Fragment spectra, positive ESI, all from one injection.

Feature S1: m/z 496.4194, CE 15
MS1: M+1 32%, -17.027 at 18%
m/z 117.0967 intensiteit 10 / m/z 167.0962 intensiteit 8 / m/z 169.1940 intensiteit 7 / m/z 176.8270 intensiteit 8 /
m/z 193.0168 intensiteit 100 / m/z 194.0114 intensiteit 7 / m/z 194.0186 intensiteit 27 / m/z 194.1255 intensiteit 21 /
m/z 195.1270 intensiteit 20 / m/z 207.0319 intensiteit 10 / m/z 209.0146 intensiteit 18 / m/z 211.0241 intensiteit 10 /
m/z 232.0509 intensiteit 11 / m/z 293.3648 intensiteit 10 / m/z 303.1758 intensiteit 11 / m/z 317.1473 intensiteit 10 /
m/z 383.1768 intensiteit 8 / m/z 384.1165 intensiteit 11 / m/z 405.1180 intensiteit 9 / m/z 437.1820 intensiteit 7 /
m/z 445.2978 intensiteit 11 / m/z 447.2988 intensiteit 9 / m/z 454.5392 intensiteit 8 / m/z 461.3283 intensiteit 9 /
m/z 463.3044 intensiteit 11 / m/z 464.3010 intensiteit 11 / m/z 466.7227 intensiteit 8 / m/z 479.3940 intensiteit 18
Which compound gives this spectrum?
Precursor loses NH3 to 479.3940. Fragments with one fitting formula: 169.1940 C12H25+. No formula scored well. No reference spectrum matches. It comes off at 1409 s.

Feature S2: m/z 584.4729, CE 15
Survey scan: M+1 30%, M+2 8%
m/z 89.0607 intensiteit 42 (C4H9O2+) / m/z 133.0845 intensiteit 23 (C6H13O3+) / m/z 143.0809 intensiteit 13 / m/z 164.1064 intensiteit 13 (C10H14NO+) /
m/z 166.0863 intensiteit 14 (C9H12NO2+) / m/z 171.1157 intensiteit 14 (C13H15+) / m/z 186.1230 intensiteit 40 / m/z 255.2312 intensiteit 17 (C16H31O2+) /
m/z 278.1476 intensiteit 16 / m/z 286.2802 intensiteit 12 / m/z 306.2887 intensiteit 14 / m/z 371.2303 intensiteit 27 (C16H35O9+) /
m/z 431.1617 intensiteit 19 / m/z 474.2775 intensiteit 11 / m/z 479.3597 intensiteit 16 / m/z 502.4425 intensiteit 12 (C29H60NO5+ (loss of CH6O4)) /
m/z 508.2008 intensiteit 20 / m/z 517.1942 intensiteit 10 / m/z 525.6419 intensiteit 11 / m/z 525.6769 intensiteit 12 /
m/z 526.3683 intensiteit 25 / m/z 528.7347 intensiteit 31 / m/z 549.2267 intensiteit 13 / m/z 552.6793 intensiteit 15 /
m/z 567.4455 intensiteit 100 (C30H63O9+ (loss of NH3)) / m/z 568.3734 intensiteit 18 / m/z 568.4510 intensiteit 46 / m/z 584.4719 intensiteit 52 (precursor)
Annotation?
Ion formula probably C30H66NO9+. This spectrum alone may not be enough to confirm it. (p = 0.67). It comes off at 1416 s.
Structure candidates for C30H62O9 [M+NH4]+, most likely first: CCCCCCCCCCCCCCOCCOCCOCCOCCOCCOCCOCCOCCO 27%; CCCCCCCCCCCCC(C)OCCOCCOCCOCCOCCOCCOCCOCCO (in silico) 3%; other 70%

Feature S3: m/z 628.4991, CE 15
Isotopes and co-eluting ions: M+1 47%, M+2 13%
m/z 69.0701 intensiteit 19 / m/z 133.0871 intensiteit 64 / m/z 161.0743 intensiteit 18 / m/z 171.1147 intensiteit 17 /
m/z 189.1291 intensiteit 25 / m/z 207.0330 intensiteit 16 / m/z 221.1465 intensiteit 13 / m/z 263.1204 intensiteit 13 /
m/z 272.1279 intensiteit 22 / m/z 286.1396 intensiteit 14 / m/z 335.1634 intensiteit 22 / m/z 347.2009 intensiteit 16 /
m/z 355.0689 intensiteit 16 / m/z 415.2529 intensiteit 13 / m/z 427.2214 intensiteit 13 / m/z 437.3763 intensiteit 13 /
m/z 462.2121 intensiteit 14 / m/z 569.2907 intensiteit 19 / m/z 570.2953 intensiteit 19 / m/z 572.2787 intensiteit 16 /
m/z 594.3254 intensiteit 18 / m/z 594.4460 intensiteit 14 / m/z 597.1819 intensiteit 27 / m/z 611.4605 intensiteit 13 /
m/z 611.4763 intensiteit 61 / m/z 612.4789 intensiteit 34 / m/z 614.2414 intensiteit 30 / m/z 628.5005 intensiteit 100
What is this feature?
Precursor loses NH3 to 611.4763. Fragments with one fitting formula: 69.0701 C5H9+. No formula scored well. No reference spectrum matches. It comes off at 1416 s.

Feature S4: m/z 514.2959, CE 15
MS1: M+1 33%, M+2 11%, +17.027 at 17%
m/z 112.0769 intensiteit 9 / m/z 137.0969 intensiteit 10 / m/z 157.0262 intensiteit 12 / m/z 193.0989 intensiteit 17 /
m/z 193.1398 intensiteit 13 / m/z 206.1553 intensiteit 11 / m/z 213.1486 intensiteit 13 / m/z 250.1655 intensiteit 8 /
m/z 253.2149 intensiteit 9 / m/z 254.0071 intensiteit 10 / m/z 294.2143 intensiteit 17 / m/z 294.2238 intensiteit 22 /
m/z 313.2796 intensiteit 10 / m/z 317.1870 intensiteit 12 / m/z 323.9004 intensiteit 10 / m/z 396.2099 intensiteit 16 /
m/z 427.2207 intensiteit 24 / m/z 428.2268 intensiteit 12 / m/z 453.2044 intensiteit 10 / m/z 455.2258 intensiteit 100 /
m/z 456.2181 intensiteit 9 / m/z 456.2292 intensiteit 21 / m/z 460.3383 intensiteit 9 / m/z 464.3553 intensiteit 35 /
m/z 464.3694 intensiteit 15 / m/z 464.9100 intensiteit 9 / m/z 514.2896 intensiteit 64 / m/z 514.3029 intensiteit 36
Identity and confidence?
Precursor loses C3H9N to 455.2258. Fragments with one fitting formula: 112.0769 C6H10NO+. No formula scored well. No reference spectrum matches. It comes off at 1419 s.

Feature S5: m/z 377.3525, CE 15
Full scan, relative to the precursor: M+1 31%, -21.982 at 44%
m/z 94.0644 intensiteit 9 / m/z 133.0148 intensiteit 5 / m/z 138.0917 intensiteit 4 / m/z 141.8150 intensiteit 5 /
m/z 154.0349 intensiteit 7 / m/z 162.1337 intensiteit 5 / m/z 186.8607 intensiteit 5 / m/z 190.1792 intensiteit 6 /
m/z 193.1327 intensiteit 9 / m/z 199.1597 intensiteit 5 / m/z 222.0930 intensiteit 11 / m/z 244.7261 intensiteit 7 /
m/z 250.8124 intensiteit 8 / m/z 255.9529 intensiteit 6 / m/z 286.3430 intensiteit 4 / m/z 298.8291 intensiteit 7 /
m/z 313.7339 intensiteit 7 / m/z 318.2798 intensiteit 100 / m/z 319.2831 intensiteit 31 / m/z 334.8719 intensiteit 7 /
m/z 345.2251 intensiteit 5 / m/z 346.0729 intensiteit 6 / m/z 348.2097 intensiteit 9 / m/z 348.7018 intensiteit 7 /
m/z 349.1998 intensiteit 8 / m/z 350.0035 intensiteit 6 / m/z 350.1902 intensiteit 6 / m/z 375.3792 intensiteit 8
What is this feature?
Precursor loses C3H9N to 318.2798. No formula scored well. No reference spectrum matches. It comes off at 1423 s.

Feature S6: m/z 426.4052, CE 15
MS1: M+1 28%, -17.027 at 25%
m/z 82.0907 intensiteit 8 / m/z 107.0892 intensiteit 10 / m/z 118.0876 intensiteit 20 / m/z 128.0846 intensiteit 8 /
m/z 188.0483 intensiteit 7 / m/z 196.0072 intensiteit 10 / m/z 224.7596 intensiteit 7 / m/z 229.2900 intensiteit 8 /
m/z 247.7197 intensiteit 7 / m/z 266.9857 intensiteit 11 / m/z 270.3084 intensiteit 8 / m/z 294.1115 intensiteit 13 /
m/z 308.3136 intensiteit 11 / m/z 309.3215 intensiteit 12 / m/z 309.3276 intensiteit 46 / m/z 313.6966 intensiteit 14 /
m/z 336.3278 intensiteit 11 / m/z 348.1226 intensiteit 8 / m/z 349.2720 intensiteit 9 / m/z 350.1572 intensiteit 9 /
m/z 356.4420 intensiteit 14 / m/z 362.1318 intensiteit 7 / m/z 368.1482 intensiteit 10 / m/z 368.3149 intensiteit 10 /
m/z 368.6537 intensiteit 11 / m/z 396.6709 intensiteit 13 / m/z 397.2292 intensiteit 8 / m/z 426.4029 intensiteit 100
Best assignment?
Fragments with one fitting formula: 118.0876 C5H12NO2+. No formula scored well. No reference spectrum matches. It comes off at 1425 s.

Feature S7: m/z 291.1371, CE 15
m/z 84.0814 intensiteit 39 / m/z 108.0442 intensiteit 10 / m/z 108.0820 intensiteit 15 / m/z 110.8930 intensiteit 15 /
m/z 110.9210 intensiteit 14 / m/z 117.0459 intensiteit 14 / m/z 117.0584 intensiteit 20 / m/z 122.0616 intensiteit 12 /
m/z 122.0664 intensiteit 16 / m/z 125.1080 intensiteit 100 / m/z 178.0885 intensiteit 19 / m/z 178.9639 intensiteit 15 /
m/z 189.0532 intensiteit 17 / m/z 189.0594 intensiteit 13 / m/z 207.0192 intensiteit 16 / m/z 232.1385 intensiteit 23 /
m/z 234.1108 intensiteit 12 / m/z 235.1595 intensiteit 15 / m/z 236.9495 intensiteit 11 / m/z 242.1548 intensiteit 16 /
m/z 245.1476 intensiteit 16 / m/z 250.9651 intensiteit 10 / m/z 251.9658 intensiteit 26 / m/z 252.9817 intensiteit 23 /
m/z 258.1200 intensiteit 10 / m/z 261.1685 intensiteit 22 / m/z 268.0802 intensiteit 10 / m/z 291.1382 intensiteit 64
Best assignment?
Fragments with one fitting formula: 125.1080 C7H13N2+, 108.0820 C7H10N+, 84.0814 C5H10N+. Commonly read as 84.0814 (lysine or pipecolate immonium), though other structures fit. No formula scored well. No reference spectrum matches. The spectrum may be mixed. It comes off at 1434 s.

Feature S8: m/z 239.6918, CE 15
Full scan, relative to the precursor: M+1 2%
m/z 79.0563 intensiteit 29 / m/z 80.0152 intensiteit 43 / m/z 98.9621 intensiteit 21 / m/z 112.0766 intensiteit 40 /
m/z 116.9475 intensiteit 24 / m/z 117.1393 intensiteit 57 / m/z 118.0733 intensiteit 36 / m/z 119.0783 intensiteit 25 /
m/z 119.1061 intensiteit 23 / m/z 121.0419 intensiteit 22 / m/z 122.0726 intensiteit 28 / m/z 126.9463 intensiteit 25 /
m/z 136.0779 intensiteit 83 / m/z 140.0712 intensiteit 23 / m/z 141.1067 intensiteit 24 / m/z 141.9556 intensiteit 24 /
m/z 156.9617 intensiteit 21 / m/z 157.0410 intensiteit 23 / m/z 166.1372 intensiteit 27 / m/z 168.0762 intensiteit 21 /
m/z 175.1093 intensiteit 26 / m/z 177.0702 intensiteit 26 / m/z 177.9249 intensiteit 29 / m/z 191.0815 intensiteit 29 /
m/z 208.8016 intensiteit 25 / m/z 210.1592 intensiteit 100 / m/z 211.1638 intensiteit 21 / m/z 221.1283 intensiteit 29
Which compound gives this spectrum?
No formula scored well. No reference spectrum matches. It comes off at 1435 s.

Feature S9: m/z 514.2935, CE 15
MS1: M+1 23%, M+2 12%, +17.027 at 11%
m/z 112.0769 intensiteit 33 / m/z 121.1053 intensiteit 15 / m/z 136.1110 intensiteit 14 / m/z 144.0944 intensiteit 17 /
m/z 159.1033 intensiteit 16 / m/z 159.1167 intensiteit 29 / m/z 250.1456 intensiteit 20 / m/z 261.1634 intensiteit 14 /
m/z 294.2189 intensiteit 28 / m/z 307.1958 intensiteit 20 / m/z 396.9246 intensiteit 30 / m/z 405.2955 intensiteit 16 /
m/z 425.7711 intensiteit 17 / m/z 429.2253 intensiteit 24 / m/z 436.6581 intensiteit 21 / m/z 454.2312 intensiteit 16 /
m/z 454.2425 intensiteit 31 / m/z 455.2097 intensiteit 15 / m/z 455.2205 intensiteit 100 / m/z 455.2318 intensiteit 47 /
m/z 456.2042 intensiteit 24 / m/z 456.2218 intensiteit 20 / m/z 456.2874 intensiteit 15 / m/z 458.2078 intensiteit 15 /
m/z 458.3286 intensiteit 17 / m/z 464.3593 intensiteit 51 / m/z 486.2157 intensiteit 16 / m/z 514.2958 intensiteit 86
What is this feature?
Precursor loses C3H9N to 455.2205. Fragments with one fitting formula: 159.1167 C12H15+, 112.0769 C6H10NO+. No formula scored well. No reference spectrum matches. It comes off at 1443 s.

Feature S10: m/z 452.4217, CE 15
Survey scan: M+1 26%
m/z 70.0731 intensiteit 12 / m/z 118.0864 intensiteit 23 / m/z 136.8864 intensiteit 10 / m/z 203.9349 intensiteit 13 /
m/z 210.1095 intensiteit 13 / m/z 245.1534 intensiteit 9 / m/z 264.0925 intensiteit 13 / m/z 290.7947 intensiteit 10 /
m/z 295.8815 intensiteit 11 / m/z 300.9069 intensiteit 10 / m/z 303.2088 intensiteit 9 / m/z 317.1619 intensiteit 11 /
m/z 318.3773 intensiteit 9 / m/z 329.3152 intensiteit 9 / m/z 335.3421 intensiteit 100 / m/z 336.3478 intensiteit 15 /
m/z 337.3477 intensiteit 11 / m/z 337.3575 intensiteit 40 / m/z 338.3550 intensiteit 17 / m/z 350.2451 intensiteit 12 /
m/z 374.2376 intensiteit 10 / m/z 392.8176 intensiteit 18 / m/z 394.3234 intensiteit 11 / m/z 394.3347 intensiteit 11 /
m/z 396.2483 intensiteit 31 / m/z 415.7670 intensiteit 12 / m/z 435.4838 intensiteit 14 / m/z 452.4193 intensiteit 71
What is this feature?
Fragments with one fitting formula: 118.0864 C5H12NO2+. No formula scored well. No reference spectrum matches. It comes off at 1448 s.

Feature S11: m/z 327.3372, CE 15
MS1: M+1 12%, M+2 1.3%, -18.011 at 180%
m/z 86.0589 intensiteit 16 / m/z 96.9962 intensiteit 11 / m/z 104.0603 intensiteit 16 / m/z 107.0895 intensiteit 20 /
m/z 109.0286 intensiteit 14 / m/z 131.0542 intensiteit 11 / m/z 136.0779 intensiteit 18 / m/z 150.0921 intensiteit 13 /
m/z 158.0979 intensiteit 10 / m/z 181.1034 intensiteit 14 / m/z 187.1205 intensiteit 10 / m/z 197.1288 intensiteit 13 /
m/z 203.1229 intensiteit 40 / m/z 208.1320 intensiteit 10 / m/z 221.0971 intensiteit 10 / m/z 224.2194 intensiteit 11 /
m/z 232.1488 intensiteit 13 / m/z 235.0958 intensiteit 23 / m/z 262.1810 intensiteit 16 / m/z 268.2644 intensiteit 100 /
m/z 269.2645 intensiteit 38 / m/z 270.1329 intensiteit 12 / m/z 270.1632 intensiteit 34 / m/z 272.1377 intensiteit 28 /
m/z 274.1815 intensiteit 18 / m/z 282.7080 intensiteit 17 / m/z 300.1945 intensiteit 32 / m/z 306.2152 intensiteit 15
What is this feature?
Precursor loses C3H9N to 268.2644. Fragments with one fitting formula: 86.0589 C4H8NO+. No formula scored well. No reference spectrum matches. It comes off at 1452 s.

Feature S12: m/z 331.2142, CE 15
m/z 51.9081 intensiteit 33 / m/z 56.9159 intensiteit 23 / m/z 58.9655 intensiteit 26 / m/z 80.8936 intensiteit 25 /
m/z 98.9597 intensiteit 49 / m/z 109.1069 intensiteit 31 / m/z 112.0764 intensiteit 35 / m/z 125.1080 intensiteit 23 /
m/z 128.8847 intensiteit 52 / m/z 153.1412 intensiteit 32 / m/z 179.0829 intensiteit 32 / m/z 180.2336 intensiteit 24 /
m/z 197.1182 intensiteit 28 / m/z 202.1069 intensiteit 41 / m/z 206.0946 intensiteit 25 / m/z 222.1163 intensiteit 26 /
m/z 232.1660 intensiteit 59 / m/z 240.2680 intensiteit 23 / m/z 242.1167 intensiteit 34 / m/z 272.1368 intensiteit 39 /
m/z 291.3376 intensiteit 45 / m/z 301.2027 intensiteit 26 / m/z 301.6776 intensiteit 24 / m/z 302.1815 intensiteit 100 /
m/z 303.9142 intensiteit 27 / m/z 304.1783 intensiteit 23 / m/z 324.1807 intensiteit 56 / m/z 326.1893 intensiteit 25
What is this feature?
Fragments with one fitting formula: 125.1080 C7H13N2+. No formula scored well. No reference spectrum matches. The spectrum may be mixed. It comes off at 1453 s.

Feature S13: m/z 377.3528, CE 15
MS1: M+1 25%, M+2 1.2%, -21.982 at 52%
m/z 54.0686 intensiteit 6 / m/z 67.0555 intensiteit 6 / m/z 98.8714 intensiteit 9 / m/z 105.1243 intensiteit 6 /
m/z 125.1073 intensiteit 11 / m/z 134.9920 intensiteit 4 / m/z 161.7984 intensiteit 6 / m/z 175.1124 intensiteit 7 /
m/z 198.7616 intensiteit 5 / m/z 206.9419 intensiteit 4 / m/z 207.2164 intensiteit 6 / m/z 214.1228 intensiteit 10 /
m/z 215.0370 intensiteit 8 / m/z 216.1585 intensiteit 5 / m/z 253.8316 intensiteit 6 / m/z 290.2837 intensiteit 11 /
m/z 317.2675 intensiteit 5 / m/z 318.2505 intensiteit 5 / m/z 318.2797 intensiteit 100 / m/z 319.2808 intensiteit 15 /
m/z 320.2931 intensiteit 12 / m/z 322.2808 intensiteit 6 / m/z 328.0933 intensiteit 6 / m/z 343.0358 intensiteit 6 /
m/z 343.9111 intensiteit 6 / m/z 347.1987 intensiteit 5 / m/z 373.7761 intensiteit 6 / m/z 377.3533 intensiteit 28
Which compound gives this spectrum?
Precursor loses C3H9N to 318.2797. Fragments with one fitting formula: 67.0555 C5H7+. No formula scored well. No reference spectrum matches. It comes off at 1454 s.

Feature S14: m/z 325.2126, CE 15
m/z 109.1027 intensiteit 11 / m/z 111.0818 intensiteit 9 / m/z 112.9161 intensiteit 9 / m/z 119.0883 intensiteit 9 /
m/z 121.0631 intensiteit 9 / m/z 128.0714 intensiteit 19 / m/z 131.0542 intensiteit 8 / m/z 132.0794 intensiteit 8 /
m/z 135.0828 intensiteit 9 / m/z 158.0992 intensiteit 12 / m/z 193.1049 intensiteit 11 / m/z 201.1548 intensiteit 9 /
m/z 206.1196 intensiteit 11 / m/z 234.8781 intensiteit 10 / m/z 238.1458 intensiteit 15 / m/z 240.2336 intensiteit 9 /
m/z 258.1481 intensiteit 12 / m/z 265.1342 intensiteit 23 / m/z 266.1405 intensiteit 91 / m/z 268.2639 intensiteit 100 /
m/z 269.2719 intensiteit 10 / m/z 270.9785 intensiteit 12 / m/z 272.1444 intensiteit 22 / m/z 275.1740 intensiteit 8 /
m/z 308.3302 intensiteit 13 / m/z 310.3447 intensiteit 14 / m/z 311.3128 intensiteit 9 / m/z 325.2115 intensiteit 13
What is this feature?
Precursor loses C3H9N to 266.1405. Fragments with one fitting formula: 111.0818 C7H11O+. No formula scored well. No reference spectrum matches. The spectrum may be mixed. It comes off at 1454 s.

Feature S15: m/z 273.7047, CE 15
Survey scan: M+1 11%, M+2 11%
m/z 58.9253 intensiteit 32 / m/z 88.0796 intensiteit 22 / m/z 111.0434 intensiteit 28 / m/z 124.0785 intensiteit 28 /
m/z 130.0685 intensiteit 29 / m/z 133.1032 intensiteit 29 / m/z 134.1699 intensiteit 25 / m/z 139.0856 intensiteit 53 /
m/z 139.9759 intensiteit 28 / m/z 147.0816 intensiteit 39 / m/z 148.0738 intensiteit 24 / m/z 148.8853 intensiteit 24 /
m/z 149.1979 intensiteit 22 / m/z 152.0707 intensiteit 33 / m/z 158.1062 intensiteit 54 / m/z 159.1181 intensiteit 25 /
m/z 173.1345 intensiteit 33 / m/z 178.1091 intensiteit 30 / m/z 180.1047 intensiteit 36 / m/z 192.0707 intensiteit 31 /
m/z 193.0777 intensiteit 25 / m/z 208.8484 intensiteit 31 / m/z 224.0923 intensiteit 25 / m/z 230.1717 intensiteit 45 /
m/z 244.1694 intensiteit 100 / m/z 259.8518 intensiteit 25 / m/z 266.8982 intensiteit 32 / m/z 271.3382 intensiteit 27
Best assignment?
Likely multiply charged ion. This ion alone may not settle the call. (p = 0.90). It comes off at 1462 s.

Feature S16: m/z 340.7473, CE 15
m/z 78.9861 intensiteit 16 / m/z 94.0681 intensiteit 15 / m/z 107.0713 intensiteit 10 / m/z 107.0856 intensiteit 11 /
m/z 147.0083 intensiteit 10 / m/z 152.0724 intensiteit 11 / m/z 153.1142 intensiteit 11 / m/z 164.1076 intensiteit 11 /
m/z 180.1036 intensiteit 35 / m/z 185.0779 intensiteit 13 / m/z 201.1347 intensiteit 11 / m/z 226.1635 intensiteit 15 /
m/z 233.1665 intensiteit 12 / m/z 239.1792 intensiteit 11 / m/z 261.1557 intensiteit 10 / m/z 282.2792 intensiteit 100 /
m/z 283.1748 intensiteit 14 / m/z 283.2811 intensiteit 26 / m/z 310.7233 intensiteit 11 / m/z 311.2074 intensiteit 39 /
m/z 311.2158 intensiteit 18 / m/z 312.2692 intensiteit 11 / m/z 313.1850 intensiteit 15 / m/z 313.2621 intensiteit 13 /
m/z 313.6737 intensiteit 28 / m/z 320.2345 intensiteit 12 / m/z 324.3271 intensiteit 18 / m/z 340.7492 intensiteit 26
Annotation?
Likely multiply charged ion. This ion alone may not settle the call. (p = 0.90) The spectrum may be mixed. It comes off at 1462 s.

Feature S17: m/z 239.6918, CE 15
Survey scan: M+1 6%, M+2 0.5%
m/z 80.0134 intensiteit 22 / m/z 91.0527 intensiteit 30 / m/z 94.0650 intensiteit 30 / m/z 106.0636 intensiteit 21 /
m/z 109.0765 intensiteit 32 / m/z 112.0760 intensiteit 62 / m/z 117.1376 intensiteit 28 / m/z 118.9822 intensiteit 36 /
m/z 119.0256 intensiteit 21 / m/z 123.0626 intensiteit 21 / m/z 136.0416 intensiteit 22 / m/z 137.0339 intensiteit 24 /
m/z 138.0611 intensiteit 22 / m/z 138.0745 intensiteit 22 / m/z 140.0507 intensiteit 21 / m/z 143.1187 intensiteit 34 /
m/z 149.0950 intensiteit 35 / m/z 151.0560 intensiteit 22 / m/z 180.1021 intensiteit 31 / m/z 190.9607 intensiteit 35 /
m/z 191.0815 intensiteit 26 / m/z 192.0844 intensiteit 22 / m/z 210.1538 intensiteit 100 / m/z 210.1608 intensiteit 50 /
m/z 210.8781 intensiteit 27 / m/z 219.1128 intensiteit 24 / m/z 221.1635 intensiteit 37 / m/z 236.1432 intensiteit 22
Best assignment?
Likely multiply charged ion. This ion alone may not settle the call. (p = 0.90). It comes off at 1467 s.

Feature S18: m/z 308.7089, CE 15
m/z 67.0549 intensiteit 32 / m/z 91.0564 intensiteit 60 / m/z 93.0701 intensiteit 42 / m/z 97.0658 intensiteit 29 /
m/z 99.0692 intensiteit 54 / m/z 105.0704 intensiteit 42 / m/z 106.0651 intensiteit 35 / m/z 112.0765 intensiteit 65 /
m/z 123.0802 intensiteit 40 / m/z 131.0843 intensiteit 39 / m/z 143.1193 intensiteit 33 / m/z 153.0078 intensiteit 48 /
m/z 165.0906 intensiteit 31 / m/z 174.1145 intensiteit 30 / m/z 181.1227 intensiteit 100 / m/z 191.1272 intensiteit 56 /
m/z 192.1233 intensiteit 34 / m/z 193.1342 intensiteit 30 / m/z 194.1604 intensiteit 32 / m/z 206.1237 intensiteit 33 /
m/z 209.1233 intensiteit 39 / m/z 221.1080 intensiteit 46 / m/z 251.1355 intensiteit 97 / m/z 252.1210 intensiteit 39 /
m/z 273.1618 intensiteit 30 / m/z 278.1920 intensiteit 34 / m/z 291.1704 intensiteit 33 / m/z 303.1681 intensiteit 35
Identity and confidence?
Likely multiply charged ion. This ion alone may not settle the call. (p = 0.90) The spectrum may be mixed. It comes off at 1468 s.

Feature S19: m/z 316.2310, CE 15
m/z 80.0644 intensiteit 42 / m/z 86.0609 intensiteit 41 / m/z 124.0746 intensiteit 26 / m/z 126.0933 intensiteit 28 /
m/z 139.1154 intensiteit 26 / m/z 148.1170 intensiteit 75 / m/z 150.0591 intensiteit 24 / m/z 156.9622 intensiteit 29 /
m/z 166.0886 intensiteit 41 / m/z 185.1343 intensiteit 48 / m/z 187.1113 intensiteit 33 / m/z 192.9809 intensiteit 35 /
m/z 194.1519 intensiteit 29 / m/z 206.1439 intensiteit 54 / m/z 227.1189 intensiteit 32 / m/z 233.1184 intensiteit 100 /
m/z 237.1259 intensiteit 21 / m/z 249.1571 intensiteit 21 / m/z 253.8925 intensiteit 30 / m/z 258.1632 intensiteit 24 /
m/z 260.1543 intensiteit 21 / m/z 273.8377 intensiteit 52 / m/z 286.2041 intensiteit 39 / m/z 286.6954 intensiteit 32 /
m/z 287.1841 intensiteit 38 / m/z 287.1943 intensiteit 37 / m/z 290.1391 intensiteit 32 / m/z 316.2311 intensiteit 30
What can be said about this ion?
Likely multiply charged ion. This ion alone may not settle the call. (p = 0.90) The spectrum may be mixed. It comes off at 1470 s.

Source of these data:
Mass spectrometer: Waters SYNAPT G2-S
